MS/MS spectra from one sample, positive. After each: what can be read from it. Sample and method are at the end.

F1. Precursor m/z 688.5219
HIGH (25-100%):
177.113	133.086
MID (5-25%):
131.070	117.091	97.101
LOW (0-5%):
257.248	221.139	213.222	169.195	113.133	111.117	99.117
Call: Tentatively CCCCCCCCCCCCOCCOCCOCCOCCOCCOCCOCCOCCOCCOCCOCCO or a related isomer (C34H70O12, [M+NH4]+). Confidence 0.69. Retention 421 s.
Peaks: 97.101 C7H13+ | 113.133 C8H17+ | 117.091 C6H13O2+ | 131.070 C6H11O3+ | 133.086 C6H13O3+ | 169.195 C12H25+ | 177.113 C8H17O4+ | 257.248 C16H33O2+
Possible structures for C34H70O12 [M+NH4]+ (probability): 0.69 CCCCCCCCCCCCOCCOCCOCCOCCOCCOCCOCCOCCOCCOCCOCCO | 0.31 something else

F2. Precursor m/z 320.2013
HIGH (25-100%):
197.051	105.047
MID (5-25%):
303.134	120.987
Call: Composition C22H26NO+; not identified further. A better scan would help confirm this. Some main peaks are unassigned, so the spectrum may be mixed. Retention 405 s.

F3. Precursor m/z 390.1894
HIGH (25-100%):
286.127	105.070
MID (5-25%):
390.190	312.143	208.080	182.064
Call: Ion formula probably C25H28NOS+. Confidence 0.61. Retention 424 s.
Peaks: 105.070 C8H9+ | 182.064 C9H12NOS+ | 208.080 C11H14NOS+ | 286.127 C17H20NOS+ | 312.143 C19H22NOS+ (C6H6 lost) | 390.190 precursor

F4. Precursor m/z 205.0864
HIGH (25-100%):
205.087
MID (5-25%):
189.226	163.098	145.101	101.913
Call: Ion formula probably C12H13O3+. A better scan would help confirm this. Retention 363 s.

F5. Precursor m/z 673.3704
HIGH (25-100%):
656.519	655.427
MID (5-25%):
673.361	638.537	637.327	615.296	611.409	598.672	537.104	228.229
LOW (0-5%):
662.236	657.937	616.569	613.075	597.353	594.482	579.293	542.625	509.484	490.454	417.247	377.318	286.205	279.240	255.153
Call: Ion formula probably C36H53N2O10+. This ion alone may not settle the call. Some main peaks are unassigned, so the spectrum may be mixed. Retention 379 s.

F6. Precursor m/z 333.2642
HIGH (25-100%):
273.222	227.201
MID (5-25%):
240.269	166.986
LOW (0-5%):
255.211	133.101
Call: C18H37O5+; most likely C18H36O5 as [M+H]+. No structure assigned. A better scan would help confirm this. Confidence 0.71. Retention 417 s.
Peaks: 227.201 C14H27O2+
Possible structures for C18H36O5 [M+H]+ (probability): 0.11 2-[2-(2-hydroxyethoxy)ethoxy]ethyl dodecanoate, CCCCCCCCCCCC(=O)OCCOCCOCCO | 0.89 something else

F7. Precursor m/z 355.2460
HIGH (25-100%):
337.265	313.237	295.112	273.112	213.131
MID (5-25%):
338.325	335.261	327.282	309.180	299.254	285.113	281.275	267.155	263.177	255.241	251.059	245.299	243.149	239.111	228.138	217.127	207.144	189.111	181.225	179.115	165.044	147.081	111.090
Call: Ion formula probably C18H36NaO5+. This ion alone may not settle the call. Some main peaks are unassigned, so the spectrum may be mixed. Retention 420 s.

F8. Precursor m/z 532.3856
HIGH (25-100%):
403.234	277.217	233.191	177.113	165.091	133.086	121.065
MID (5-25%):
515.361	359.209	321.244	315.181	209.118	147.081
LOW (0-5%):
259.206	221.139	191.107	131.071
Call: [M+NH4]+ of C28H50O8, probably CC(C)(C)CC(C)(C)c1ccc(OCCOCCOCCOCCOCCOCCOCCO)cc1. Confidence 0.74. Retention 358 s.
Peaks: 121.065 C8H9O+ | 147.081 C10H11O+ | 165.091 C10H13O2+ | 191.107 C12H15O2+ | 209.118 C12H17O3+ | 233.191 C16H25O+ (piece *CCOc1ccc(C(C)(C)CC(C)(C)C)cc1) | 259.206 C18H27O+ | 277.217 C18H29O2+ (piece *CCOCCOc1ccc(C(C)(C)CC(C)(C)C)cc1) | 315.181 C16H27O6+ | 403.234 C20H35O8+ (piece *c1ccc(OCCOCCOCCOCCOCCOCCOCCO)cc1)
Possible structures for C28H50O8 [M+NH4]+ (probability): 0.74 CC(C)(C)CC(C)(C)c1ccc(OCCOCCOCCOCCOCCOCCOCCO)cc1 | 0.26 something else

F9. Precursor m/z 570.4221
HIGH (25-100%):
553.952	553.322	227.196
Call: Ion formula probably C28H60NO10+. Some main peaks are unassigned, so the spectrum may be mixed. Retention 386 s.

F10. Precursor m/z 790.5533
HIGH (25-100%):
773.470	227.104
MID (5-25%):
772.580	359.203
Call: Composition C38H80NO15+; not identified further. A better scan would help confirm this. Some main peaks are unassigned, so the spectrum may be mixed. Retention 366 s.

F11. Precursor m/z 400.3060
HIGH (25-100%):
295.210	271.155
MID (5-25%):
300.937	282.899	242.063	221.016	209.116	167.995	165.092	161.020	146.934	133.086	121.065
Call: [M+NH4]+ of C22H38O5; best candidate, uncertain: Triton X-45(n=4), CC(C)(C)CC(C)(C)c1ccc(OCCOCCOCCOCCO)cc1. A better scan would help confirm this. Confidence 0.64. Retention 381 s.
Peaks: 121.065 C8H9O+ | 165.092 C10H13O2+ | 271.155 C14H23O5+
Possible structures for C22H38O5 [M+NH4]+ (probability): 0.64 Triton X-45(n=4), CC(C)(C)CC(C)(C)c1ccc(OCCOCCOCCOCCO)cc1 | 0.36 something else

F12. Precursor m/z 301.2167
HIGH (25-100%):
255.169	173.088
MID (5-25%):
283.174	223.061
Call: Composition C20H29O2+; not identified further. A better scan would help confirm this. Some main peaks are unassigned, so the spectrum may be mixed. Retention 407 s.

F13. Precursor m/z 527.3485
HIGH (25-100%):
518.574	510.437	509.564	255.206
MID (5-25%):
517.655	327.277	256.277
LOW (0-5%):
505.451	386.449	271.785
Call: Ion formula probably C31H47N2O5+. Retention 412 s.

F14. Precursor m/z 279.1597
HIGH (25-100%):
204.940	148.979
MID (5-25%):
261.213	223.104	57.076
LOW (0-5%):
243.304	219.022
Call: Composition C16H23O4+; not identified further. A better scan would help confirm this. Some main peaks are unassigned, so the spectrum may be mixed. Retention 358 s.

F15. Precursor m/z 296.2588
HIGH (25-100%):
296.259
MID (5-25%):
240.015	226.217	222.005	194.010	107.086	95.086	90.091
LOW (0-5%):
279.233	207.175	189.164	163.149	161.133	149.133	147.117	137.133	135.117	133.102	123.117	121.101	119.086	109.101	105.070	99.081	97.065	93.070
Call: Ion formula probably C18H34NO2+. Confidence 0.74. Retention 400 s.
Peaks: 90.091 C4H12NO+ | 93.070 C7H9+ | 95.086 C7H11+ | 105.070 C8H9+ | 107.086 C8H11+ | 109.101 C8H13+ | 119.086 C9H11+ | 121.101 C9H13+ | 123.117 C9H15+ | 133.102 C10H13+ | 135.117 C10H15+ | 137.133 C10H17+ | 147.117 C11H15+ | 149.133 C11H17+ | 226.217 C14H28NO+ (C4H6O lost) | 279.233 C18H31O2+ (NH3 lost) | 296.259 precursor

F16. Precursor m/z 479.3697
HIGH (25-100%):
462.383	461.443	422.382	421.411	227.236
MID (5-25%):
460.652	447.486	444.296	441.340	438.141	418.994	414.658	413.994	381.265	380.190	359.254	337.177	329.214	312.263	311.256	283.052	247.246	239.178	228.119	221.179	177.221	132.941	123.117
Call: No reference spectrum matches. Formula: undetermined. Small ions: 123.117 C9H15+. Retention 405 s.

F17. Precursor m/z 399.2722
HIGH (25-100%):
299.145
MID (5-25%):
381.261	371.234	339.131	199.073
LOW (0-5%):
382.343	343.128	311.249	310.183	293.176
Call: Composition C20H40NaO6+; not identified further. This ion alone may not settle the call. Retention 411 s.

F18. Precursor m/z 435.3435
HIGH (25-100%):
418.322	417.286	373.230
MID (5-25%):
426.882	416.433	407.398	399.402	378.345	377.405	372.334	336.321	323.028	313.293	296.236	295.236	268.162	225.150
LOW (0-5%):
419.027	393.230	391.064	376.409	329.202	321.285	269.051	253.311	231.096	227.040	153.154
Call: Ion formula probably C22H47N2O6+. This ion alone may not settle the call. Some main peaks are unassigned, so the spectrum may be mixed. Retention 410 s.

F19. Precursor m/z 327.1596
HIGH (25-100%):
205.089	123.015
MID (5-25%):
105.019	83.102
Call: Ion formula probably C20H23O4+. Some main peaks are unassigned, so the spectrum may be mixed. Retention 395 s.

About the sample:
Source: Homo sapiens
MS platform: LTQ Orbitrap Velos
Preparation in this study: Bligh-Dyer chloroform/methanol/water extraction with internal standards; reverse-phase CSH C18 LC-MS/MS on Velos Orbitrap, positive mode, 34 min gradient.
Material: cells
Strain: HEK293T-ACE2
Treatment: SARS-CoV-2 infection (USA-WA1/2020)
Data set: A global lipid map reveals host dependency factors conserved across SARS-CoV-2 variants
